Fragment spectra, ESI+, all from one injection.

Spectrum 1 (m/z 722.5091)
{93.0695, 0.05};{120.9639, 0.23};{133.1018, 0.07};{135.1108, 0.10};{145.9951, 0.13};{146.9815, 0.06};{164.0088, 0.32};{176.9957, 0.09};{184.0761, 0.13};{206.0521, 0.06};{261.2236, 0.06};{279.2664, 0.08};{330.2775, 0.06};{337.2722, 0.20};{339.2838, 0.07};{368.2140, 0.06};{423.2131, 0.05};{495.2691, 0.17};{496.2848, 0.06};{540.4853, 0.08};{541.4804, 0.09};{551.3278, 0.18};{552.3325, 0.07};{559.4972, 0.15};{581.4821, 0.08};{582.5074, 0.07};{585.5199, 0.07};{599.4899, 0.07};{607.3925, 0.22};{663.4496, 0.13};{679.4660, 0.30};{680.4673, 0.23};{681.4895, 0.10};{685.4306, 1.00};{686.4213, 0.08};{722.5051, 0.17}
Tentative composition C39H74NNaO7P+. It comes off at 13.0 min.

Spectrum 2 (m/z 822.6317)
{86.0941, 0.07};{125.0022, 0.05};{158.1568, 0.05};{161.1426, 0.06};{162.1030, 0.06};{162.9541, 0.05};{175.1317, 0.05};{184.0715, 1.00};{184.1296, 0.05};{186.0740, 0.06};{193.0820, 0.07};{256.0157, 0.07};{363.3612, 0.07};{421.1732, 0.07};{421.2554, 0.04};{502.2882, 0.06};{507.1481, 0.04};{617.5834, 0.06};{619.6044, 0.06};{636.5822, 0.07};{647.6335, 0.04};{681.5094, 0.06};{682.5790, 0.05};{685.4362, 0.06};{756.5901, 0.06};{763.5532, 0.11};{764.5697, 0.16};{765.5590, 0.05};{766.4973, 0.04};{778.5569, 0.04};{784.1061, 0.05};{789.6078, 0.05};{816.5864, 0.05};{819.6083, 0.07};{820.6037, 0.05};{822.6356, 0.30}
A weak lead: PC O-40:5, C48H88NO7P, [M+H]+. It comes off at 13.1 min.
Peak assignments: 822.6356: C48H89NO7P+ (precursor); 764.5697: C45H81O7P+•; 756.5901: C43H83NO7P+ loss of C5H6; 617.5834: C41H77O3+; 502.2882: C25H45NO7P+; 421.1732: C22H30O6P+; 363.3612: C25H47O+; 175.1317: C9H19O3+

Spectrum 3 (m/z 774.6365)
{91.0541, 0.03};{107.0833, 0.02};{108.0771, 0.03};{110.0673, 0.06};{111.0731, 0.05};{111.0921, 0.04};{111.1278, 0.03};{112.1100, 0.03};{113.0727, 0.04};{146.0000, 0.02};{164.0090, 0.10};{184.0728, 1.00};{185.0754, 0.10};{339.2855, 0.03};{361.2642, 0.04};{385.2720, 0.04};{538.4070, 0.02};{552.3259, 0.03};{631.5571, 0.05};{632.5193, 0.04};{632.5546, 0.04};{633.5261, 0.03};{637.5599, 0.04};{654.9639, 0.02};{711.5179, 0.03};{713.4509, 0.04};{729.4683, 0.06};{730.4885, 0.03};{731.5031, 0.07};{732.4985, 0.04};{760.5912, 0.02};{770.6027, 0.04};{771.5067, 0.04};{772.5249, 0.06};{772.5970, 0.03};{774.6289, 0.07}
Probably PC O-36:1, C44H88NO7P, as [M+H]+. It comes off at 13.1 min.
Peak assignments: 774.6289: C44H89NO7P+ (precursor); 385.2720: C25H37O3+; 164.0090: C4H7NO4P+

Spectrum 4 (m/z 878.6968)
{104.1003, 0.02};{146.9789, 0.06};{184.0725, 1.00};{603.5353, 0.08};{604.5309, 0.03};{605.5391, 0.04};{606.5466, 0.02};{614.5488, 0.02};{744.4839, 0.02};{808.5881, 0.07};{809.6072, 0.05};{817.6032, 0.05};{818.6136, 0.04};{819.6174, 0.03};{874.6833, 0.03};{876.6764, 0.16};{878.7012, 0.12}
Probably PC O-44:5, C52H96NO7P, as [M+H]+. It comes off at 13.2 min.

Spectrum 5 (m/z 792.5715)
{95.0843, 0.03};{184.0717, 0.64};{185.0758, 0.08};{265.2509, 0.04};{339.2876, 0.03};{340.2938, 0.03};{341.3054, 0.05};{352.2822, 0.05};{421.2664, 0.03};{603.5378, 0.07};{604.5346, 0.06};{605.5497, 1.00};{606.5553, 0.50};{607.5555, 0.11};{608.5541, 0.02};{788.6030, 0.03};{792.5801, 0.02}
Tentative composition C42H83NO10P+. A better scan would help confirm this. It comes off at 13.3 min.
Peak assignments: 792.5801: C42H83NO10P+ (precursor); 605.5497: C39H73O4+; 352.2822: C21H38NO3+

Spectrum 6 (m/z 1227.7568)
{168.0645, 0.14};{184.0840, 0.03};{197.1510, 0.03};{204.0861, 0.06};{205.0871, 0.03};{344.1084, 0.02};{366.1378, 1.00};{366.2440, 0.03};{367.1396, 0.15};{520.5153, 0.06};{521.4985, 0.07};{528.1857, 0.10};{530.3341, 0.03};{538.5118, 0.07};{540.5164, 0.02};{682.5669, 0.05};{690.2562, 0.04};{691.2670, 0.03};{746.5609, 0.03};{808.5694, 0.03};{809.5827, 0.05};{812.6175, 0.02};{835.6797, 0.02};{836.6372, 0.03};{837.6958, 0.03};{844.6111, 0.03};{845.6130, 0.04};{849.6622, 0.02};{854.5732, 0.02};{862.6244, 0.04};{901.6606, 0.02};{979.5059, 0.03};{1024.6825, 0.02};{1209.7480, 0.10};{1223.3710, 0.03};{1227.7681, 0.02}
Ion C60H111N2O23+, likely [M+H]+ of C60H110N2O23; structure open. Class: Sphingolipids. It comes off at 13.3 min.
Peak assignments: 809.5827: C45H81N2O10+; 366.1378: C14H24NO10+; 204.0861: C8H14NO5+; 168.0645: C8H10NO3+
Structure candidates for C60H110N2O23 [M+H]+, most likely first: Gb4Cer d18:1/16:0, CCCCCCCCCCCCCC=CC(O)C(COC1OC(CO)C(OC2OC(CO)C(OC3OC(CO)C(O)C(OC4OC(CO)C(O)C(O)C4NC(C)=O)C3O)C(O)C2O)C(O)C1O)NC(=O)CCCCCCCCCCCCCCC 0.10; GA1 d18:0/28:5, CCCCCCC=CCCCCCCCC(=O)NC(COC1OC(CO)C(OC2OC(CO)C(OC3OC(CO)C(O)C(OC4OC(CO)C(O)C(O)C4O)C3NC(C)=O)C(O)C2O)C(O)C1O)C(O)CCCCCCCCCCCCCCC 0.08; GA1 d18:0/32:6, CCCCCCCCCC=CCCCCC(=O)NC(COC1OC(CO)C(OC2OC(CO)C(OC3OC(CO)C(O)C(OC4OC(CO)C(O)C(O)C4O)C3NC(C)=O)C(O)C2O)C(O)C1O)C(O)CCCCCCCCCCCCCCC 0.08; GA1 d18:1/16:0, CCCCCCCCCCCCCC=CC(O)C(COC1OC(CO)C(OC2OC(CO)C(OC3OC(CO)C(O)C(OC4OC(CO)C(O)C(O)C4O)C3NC(C)=O)C(O)C2O)C(O)C1O)NC(=O)CCCCCCCCCCCCCCC 0.08; GA1 d20:0/14:1, CCCCC=CCCCCCCCC(=O)NC(COC1OC(CO)C(OC2OC(CO)C(OC3OC(CO)C(O)C(OC4OC(CO)C(O)C(O)C4O)C3NC(C)=O)C(O)C2O)C(O)C1O)C(O)CCCCCCCCCCCCCCCCC 0.06; none of these 0.60

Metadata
Species: Homo sapiens
Mass spectrometer: maXis
Preparation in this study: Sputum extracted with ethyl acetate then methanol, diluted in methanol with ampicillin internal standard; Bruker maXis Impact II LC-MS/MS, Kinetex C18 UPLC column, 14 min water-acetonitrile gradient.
Run details: method: Bruker maXis Impact II, C18 reversed-phase LC-MS/MS; clinical group: cystic fibrosis; extract: ethyl acetate and methanol; material: sputum
Study: Longitudinal CF Sputum Samples
